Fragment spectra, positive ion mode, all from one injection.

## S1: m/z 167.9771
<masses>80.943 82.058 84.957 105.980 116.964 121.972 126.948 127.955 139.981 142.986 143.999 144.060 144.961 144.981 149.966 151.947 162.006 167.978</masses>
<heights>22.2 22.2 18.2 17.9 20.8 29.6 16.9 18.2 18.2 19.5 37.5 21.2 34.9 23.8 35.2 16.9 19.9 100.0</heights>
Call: Losses from the precursor: H2O to 149.966, CO to 139.981, CH2O2 to 121.972. No confident formula. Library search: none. Elutes at 0.8 min.

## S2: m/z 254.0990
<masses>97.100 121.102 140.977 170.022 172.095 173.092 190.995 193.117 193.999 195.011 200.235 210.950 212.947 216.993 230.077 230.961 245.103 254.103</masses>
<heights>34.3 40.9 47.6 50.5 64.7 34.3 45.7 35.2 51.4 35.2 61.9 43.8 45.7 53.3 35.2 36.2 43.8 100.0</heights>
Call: Tentative composition C10H17NNaO5+. The call may need more than this one scan. Some main peaks are unassigned, so the spectrum may be mixed. Elutes at 1.0 min.

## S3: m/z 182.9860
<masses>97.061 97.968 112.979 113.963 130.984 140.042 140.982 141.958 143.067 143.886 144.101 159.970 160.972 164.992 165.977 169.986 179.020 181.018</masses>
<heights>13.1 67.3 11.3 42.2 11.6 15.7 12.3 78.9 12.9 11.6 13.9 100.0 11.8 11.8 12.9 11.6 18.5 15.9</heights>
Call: Reads as inorganic or metal-containing ion. This scan alone may not settle the call. Estimated probability 0.78. Elutes at 1.0 min.

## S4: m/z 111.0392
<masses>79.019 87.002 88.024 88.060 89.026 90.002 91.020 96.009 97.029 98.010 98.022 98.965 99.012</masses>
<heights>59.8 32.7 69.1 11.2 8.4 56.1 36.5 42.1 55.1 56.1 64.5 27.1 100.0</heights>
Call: No confident formula. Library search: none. Elutes at 1.1 min.

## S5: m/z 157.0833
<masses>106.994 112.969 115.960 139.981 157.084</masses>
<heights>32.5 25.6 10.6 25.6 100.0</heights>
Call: Tentative composition C6H14NaO3+. Another ion of the same compound would help confirm this. Elutes at 1.2 min.

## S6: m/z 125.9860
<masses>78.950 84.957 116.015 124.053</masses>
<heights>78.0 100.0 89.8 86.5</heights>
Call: Reads as inorganic or metal-containing ion. This scan alone may not settle the call. Estimated probability 0.60. Elutes at 1.6 min.

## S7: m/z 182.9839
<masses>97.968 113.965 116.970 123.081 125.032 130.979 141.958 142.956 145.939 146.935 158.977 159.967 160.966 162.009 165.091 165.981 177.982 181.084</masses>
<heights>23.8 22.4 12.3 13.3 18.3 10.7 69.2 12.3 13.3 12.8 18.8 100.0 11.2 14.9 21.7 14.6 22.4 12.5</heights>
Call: Reads as inorganic or metal-containing ion. This scan alone may not settle the call. Estimated probability 0.66. Elutes at 1.8 min.

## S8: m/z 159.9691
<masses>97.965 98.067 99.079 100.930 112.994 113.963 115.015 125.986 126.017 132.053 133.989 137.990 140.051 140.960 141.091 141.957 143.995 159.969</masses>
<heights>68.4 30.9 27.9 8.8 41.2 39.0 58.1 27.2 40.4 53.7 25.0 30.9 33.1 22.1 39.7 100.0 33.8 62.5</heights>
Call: Losses from the precursor: H2O to 141.957, CH2O2 to 113.963. No confident formula. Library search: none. Elutes at 1.9 min.

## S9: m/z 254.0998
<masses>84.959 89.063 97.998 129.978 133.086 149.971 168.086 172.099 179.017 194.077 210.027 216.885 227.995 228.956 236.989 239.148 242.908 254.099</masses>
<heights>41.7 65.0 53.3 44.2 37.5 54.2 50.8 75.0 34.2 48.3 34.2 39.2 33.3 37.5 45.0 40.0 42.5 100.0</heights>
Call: Tentative composition C10H17NNaO5+. Another ion of the same compound would help confirm this. Some main peaks are unassigned, so the spectrum may be mixed. Elutes at 2.1 min.

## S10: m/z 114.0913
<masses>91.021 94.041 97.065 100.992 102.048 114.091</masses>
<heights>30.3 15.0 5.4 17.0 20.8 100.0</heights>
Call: Tentative composition C6H12NO+. Elutes at 2.1 min.

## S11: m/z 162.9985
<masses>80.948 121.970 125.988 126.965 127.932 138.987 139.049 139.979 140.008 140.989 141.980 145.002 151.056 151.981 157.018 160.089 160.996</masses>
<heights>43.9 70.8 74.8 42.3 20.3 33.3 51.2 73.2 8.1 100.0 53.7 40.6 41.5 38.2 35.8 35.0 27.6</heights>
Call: Reads as inorganic or metal-containing ion. This scan alone may not settle the call. Estimated probability 0.77. Elutes at 2.4 min.

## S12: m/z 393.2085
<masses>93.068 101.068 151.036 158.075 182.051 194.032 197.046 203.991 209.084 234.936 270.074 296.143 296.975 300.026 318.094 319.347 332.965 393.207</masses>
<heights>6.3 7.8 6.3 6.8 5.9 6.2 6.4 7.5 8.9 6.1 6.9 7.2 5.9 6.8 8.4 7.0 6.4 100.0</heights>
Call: Tentative composition C16H34NaO9+. Another ion of the same compound would help confirm this. Elutes at 2.5 min.

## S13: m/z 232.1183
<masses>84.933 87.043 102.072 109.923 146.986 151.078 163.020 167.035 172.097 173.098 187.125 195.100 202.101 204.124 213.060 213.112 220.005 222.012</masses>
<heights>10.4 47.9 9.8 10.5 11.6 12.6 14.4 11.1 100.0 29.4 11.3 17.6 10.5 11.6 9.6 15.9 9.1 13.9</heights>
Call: Tentative composition C10H18NO5+. Some main peaks are unassigned, so the spectrum may be mixed. Elutes at 2.6 min.

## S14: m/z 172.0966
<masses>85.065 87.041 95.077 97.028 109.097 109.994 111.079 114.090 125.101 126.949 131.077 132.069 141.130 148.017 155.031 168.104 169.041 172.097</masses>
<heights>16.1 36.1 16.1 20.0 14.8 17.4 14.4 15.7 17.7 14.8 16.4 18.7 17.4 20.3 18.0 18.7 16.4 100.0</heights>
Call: Tentative composition C8H14NO3+. This scan alone may not settle the call. Some main peaks are unassigned, so the spectrum may be mixed. Elutes at 2.6 min.

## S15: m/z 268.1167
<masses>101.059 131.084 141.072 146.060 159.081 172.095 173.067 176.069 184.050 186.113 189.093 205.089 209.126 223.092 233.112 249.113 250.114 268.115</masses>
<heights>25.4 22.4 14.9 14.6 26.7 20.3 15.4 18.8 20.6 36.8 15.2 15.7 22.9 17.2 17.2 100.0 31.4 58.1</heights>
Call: Tentative composition C11H19NNaO5+. Another ion of the same compound would help confirm this. Elutes at 2.9 min.

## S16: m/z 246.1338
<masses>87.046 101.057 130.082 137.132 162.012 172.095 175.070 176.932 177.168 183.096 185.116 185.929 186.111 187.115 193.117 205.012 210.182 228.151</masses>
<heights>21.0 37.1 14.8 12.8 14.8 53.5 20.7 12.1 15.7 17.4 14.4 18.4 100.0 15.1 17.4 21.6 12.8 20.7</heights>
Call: Tentative composition C11H20NO5+. This scan alone may not settle the call. Some main peaks are unassigned, so the spectrum may be mixed. Elutes at 3.0 min.

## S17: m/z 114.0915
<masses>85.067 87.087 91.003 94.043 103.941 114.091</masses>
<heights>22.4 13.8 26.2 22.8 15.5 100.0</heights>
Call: Composition C6H12NO+; not identified further. Elutes at 3.1 min.

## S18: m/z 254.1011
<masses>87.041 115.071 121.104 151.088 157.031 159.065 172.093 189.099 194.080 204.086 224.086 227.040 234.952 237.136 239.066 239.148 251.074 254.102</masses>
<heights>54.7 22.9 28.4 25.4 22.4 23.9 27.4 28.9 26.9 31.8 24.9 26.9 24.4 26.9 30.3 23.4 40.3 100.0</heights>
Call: Tentative composition C10H17NNaO5+. Another ion of the same compound would help confirm this. Some main peaks are unassigned, so the spectrum may be mixed. Elutes at 3.2 min.

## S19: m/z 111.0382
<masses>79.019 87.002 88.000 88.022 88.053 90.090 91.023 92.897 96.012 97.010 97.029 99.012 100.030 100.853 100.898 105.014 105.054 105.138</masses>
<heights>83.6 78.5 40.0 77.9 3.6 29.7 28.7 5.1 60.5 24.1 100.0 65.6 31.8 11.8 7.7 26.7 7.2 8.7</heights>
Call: No confident formula. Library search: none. Elutes at 3.3 min.

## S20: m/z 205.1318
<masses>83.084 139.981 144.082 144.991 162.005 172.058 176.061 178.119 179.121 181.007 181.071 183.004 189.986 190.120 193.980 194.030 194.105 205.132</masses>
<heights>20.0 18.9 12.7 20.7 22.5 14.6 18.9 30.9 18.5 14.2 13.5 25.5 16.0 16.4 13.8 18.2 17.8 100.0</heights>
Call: Composition C10H18N2NaO+; not identified further. Another ion of the same compound would help confirm this. Some main peaks are unassigned, so the spectrum may be mixed. Elutes at 3.3 min.

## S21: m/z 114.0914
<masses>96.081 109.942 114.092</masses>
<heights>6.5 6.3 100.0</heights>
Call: Likely formula C6H11NO ([M+H]+, ion C6H12NO+). This scan alone may not settle the call. Estimated probability 0.72. Elutes at 3.7 min.
Structure candidates for C6H11NO [M+H]+, most likely first: Cyclohexanone oxime, ON=C1CCCCC1: 0.16 | 8-oxa-3-azabicyclo[3.2.1]octane, C1CC2CNCC1O2: 0.04 | other: 0.80
Peak assignments: 96.081 C6H10N+ | 114.092 precursor

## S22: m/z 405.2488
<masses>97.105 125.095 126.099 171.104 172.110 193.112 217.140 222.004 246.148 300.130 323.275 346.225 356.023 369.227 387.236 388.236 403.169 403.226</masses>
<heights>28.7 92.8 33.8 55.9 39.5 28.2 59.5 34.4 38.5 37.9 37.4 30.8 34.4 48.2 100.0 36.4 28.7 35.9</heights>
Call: Composition C20H37O8+; not identified further. This scan alone may not settle the call. Some main peaks are unassigned, so the spectrum may be mixed. Elutes at 4.3 min.

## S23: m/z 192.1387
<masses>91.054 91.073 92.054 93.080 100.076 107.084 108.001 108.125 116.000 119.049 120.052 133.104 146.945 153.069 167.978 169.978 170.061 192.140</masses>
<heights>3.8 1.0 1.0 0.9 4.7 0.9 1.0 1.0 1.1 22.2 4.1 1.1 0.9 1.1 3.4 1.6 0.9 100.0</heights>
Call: Likely formula C12H17NO ([M+H]+, ion C12H18NO+). Class: Benzene and substituted derivatives. This scan alone may not settle the call. Estimated probability 0.93. Elutes at 4.3 min.
Structure candidates for C12H17NO [M+H]+, most likely first: DEET, CCN(CC)C(=O)c1cccc(C)c1: 0.28 | N,N-diethyl-2-methylbenzamide, CCN(CC)C(=O)c1ccccc1C: 0.06 | N,N-diethyl-4-methylbenzamide, CCN(CC)C(=O)c1ccc(C)cc1: 0.06 | other: 0.60
Peak assignments: 91.054 C7H7+ | 100.076 C5H10NO+ | 119.049 C8H7O+ | 192.140 precursor

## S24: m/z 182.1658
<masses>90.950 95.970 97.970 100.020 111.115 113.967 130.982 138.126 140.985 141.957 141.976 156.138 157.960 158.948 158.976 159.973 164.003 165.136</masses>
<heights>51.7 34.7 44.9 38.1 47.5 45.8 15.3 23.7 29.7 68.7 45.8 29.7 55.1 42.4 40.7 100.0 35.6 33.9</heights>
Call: Tentative composition C10H20N3+. This scan alone may not settle the call. Some main peaks are unassigned, so the spectrum may be mixed. Elutes at 4.4 min.

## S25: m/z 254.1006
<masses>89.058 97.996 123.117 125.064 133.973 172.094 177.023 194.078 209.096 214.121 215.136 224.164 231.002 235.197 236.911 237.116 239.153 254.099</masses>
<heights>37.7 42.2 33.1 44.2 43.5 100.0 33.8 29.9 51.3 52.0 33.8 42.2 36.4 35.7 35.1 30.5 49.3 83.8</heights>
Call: Losses from the precursor: C2H4O2 to 194.078. Low-mass fragments fit 123.117 C9H15+. No confident formula. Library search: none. Elutes at 4.5 min.

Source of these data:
Species: Homo sapiens
Mass spectrometer: maXis
Study design: Skin swabs from Hadza people and from chimpanzees, plus environmental items such as repellents, were profiled by untargeted LC-MS/MS. The design compares skin of different body sites and species against control blanks.
Preparation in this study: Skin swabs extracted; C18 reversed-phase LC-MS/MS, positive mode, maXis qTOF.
This injection: material: skin swab; method: C18 reversed-phase, positive mode, maXis
Project: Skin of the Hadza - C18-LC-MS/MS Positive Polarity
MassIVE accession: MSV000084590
